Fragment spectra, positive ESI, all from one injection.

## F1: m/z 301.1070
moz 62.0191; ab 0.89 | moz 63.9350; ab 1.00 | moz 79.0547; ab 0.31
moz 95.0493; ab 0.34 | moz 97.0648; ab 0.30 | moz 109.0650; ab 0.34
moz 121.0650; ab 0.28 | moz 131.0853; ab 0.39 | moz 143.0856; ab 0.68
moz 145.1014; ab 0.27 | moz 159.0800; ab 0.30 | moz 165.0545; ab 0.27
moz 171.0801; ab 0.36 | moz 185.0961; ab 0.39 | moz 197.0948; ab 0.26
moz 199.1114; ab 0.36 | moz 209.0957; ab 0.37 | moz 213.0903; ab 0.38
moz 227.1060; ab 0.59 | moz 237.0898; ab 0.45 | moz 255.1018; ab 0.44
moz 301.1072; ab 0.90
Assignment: Small ions: 145.1014 C11H13+, 143.0856 C11H11+, 121.0650 C8H9O+, 109.0650 C7H9O+, 97.0648 C6H9O+, 95.0493 C6H7O+, 79.0547 C6H7+. Eluted at 2.7 min.

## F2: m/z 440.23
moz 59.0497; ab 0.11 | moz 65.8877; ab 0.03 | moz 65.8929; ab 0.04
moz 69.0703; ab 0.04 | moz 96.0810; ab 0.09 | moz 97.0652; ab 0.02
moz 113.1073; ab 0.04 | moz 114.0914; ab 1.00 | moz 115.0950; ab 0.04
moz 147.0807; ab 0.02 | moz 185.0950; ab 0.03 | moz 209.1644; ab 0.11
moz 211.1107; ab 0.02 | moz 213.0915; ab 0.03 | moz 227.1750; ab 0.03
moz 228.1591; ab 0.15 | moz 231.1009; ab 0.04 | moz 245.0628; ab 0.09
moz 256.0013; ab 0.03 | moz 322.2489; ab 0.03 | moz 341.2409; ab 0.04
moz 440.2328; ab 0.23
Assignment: Small ions: 114.0914 C6H12NO+, 96.0810 C6H10N+, 59.0497 C3H7O+. Eluted at 2.8 min.

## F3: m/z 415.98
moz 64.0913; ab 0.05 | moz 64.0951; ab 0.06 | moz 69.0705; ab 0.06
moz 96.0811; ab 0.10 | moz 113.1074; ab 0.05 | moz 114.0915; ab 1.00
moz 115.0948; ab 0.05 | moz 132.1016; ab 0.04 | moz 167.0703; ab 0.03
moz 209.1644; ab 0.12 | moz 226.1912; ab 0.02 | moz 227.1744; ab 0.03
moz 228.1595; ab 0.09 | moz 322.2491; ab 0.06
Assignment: Small ions: 114.0915 C6H12NO+, 96.0811 C6H10N+, 69.0705 C5H9+. Eluted at 2.7 min.

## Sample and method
Sample origin: Euphorbiaceae
Acquired on: Q-Exactive Plus
Preparation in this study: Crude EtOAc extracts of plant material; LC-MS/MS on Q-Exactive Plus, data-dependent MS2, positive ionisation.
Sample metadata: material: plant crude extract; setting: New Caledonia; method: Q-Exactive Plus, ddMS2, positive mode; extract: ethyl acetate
Data set: New Caledonian Euphorbiaceae part2
